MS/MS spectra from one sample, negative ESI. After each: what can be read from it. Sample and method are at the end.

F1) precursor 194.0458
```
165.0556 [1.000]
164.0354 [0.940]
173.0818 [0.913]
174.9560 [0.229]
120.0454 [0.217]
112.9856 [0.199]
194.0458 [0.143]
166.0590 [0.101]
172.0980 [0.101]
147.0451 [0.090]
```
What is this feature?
Tentative composition C9H8NO4-. Some main peaks are unassigned, so the spectrum may be mixed.

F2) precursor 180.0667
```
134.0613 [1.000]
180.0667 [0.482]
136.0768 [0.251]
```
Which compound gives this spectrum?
Ion formula C9H10NO3-; adduct and structure open.
Annotated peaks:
  180.0667 C9H10NO3- precursor
  136.0768 C8H10NO- (CO2 lost)
  134.0613 C8H8NO- (CH2O2 lost)

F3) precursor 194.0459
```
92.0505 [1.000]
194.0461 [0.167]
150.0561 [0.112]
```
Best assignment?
Ion C9H8NO4-, likely [M-H]- of C9H9NO4; structure open.
Possible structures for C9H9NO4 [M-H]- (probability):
  4-[(2-hydroxyacetyl)amino]benzoic acid, O=C(CO)Nc1ccc(C(=O)O)cc1 (in silico) (0.16)
  something else (0.84)
Annotated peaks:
  194.0461 C9H8NO4- precursor
  150.0561 C8H8NO2- (CO2 lost)
  92.0505 C6H6N-

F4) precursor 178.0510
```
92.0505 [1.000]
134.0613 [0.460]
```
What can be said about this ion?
Ion C9H8NO3-, likely [M-H]- of C9H9NO3; structure open. A better scan would help confirm this.
Possible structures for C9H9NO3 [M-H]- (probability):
  N-Acetylanthranilic acid, CC(=O)Nc1ccccc1C(=O)O (0.42)
  4-Acetamidobenzoic acid, CC(=O)Nc1ccc(C(=O)O)cc1 (0.17)
  something else (0.41)
Annotated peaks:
  134.0613 C8H8NO- (CO2 lost)
  92.0505 C6H6N- (C3H2O3 lost)

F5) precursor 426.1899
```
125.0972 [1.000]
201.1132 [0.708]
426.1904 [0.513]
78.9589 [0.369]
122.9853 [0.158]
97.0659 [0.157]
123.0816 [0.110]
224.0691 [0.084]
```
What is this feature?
A weak lead: LPC 9:1;O2, C17H34NO9P, [M-H]-.
Annotated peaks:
  426.1904 C17H33NO9P- precursor
  224.0691 C7H15NO5P-
  201.1132 C10H17O4-
  125.0972 C8H13O-
  123.0816 C8H11O-
  122.9853 C2H4O4P-
  97.0659 C6H9O-
  78.9589 O3P-

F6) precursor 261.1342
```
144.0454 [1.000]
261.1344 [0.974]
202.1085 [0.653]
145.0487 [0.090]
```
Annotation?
Tentative composition C12H21O6-. Some main peaks are unassigned, so the spectrum may be mixed.

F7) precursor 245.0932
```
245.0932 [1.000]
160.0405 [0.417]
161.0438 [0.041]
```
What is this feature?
Ion C13H13N2O3-, likely [M-H]- of C13H14N2O3; structure open.
Annotated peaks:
  245.0932 C13H13N2O3- precursor
  160.0405 C9H6NO2- (C4H7NO lost)

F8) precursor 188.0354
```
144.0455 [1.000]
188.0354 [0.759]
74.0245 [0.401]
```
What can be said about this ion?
Tentative composition C10H6NO3-.
Annotated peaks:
  188.0354 C10H6NO3- precursor
  144.0455 C9H6NO- (CO2 lost)
